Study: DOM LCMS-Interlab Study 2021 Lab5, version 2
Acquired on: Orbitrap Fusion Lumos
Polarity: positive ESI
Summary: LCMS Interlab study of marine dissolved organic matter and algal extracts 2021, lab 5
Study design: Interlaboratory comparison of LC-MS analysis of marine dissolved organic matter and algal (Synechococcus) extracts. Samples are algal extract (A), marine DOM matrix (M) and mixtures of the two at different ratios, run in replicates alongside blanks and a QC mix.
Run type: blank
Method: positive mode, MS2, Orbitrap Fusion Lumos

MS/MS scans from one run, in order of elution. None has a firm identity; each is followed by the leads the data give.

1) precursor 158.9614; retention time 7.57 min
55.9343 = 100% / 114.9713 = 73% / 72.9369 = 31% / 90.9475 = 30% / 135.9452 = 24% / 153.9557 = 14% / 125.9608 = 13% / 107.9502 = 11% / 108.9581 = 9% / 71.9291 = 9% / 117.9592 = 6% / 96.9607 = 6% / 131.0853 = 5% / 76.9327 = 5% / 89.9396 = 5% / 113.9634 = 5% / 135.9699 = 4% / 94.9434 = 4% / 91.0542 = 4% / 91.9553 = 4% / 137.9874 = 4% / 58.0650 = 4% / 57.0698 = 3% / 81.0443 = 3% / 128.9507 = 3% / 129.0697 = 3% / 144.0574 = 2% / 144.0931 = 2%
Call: Likely inorganic or metal-containing ion.

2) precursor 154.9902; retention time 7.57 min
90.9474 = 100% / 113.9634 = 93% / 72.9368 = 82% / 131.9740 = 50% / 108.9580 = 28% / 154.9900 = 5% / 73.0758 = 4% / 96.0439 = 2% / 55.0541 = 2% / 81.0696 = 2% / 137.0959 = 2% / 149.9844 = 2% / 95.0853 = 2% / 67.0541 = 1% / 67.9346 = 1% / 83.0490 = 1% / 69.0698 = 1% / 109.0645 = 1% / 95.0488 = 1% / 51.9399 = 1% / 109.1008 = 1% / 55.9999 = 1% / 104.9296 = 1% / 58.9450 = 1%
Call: Likely inorganic or metal-containing ion.

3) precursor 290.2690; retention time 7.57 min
290.2687 = 100% C16H36NO3+ (precursor) / 242.2475 = 32% C15H32NO+ (CH4O2 lost) / 226.9276 = 13% / 88.0755 = 12% C4H10NO+ / 220.8841 = 11% / 74.0598 = 9% C3H8NO+ / 101.0595 = 6% C5H9O2+ / 79.9097 = 6% / 168.0846 = 6% / 111.0439 = 5%
Call: C16H36NO3+; most likely C16H35NO3 as [M+H]+. No structure assigned.
Structure candidates for C16H32O3 [M+NH4]+, most likely first: 16-hydroxypalmitic acid, O=C(O)CCCCCCCCCCCCCCCO, p=0.11; none of these, p=0.89

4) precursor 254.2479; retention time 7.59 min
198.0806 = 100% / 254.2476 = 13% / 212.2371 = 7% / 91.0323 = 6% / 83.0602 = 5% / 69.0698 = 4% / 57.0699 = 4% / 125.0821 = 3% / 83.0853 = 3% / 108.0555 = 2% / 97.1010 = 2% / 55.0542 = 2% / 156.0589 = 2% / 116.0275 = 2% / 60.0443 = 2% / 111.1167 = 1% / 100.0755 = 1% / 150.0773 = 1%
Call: Ion formula C16H32NO+; adduct and structure open. This scan alone may not settle the call. Some main peaks are unassigned, so the spectrum may be mixed.

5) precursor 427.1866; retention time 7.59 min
235.1158 = 100% / 234.1125 = 79% C13H16NO3+ / 173.0960 = 15% C12H13O+ / 174.0993 = 13% / 162.0993 = 5% / 161.0960 = 5% C11H13O+ / 135.0803 = 4% C9H11O+ / 147.0805 = 3% / 148.0837 = 3% / 100.0391 = 3% / 136.0839 = 2% / 129.0547 = 2% / 71.0854 = 1% / 101.1139 = 1% / 111.8561 = 1% / 216.1020 = 1% / 194.1109 = 1% / 85.9343 = 1% / 316.3165 = 1% / 106.0889 = 1% / 351.3431 = 1% / 68.8971 = 1%
Call: Ion formula C23H27N2O6+; adduct and structure open. Likely class: Benzene and substituted derivatives.

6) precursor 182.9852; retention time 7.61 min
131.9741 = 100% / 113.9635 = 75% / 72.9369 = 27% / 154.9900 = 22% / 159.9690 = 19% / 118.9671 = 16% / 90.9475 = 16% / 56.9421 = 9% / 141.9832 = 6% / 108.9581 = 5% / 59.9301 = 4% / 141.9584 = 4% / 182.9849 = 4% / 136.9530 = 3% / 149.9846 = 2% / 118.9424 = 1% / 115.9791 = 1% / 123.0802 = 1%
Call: Likely inorganic or metal-containing ion.

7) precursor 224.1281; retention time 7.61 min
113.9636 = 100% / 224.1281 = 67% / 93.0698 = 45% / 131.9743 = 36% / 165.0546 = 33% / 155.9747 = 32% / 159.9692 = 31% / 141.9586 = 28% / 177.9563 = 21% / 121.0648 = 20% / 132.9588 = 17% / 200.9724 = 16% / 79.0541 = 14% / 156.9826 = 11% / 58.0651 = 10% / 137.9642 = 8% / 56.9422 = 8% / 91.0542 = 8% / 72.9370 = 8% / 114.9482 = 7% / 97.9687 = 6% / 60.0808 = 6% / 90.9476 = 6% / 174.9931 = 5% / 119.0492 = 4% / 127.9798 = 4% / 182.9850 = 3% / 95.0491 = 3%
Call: Ion formula probably C12H18NO3+. Some main peaks are unassigned, so the spectrum may be mixed.

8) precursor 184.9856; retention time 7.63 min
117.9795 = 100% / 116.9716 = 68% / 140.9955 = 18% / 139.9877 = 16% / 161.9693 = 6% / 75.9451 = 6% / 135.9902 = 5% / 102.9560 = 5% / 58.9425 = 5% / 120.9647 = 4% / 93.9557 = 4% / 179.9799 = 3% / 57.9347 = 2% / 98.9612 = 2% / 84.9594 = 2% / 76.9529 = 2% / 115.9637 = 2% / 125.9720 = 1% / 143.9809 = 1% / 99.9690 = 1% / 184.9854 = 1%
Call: Likely inorganic or metal-containing ion.

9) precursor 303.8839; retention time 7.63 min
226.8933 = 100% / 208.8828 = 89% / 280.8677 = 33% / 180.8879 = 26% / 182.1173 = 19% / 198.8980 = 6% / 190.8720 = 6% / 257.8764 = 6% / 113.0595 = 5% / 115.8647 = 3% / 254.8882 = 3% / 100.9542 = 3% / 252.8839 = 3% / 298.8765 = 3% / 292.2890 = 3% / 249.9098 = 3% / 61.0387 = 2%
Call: Likely inorganic or metal-containing ion.

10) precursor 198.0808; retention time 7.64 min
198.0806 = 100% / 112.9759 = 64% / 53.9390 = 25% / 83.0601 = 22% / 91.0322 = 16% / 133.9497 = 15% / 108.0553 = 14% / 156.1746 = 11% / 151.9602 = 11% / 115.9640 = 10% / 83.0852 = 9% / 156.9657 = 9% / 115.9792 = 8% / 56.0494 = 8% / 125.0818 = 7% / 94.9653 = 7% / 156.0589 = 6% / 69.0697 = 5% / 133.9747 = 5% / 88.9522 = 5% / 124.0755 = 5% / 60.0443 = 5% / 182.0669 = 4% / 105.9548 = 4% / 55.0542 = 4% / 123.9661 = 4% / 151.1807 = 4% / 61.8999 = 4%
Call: Ion formula C7H12N5S+; adduct and structure open. This scan alone may not settle the call.

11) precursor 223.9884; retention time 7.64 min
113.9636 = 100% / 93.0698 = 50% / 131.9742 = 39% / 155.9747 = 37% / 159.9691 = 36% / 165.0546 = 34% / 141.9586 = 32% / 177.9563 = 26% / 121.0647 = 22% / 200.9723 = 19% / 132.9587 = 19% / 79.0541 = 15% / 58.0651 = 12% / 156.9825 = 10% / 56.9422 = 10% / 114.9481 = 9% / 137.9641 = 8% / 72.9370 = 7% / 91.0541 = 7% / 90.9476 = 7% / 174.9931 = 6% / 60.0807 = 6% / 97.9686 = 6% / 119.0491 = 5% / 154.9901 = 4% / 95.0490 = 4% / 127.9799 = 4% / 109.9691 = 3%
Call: Likely inorganic or metal-containing ion.

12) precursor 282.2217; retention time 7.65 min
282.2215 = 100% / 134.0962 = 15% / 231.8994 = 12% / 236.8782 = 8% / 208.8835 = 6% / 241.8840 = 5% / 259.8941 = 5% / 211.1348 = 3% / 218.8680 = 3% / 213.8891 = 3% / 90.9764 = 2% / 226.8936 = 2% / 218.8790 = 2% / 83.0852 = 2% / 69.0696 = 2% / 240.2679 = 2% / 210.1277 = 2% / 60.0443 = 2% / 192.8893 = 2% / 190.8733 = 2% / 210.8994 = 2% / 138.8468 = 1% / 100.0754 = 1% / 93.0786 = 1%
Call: Low-mass fragments fit 134.0962 C9H12N+, 83.0852 C6H11+, 69.0696 C5H9+, 60.0443 C2H6NO+.

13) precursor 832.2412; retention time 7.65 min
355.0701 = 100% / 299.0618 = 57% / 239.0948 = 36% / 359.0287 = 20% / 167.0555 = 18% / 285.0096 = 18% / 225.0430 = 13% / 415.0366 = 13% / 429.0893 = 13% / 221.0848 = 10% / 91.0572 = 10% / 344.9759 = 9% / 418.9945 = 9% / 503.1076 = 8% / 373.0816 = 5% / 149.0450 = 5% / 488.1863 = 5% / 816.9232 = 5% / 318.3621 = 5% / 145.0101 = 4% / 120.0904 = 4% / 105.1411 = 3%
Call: Likely siloxane background ion.

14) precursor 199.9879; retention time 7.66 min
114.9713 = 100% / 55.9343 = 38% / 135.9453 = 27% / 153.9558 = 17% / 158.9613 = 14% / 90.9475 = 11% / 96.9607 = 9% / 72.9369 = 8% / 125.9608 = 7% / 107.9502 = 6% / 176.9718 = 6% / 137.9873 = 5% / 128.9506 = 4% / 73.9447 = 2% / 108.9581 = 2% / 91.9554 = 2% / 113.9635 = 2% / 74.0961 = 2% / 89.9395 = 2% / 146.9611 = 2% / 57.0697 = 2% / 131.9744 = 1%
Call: Likely inorganic or metal-containing ion.

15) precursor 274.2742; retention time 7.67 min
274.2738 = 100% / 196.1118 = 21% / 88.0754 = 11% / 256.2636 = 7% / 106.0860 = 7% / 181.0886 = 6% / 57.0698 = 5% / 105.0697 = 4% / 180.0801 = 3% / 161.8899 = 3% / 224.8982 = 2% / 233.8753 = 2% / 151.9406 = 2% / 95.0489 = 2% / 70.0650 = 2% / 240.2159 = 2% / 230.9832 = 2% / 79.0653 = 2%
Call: Ion formula C16H36NO2+; adduct and structure open.
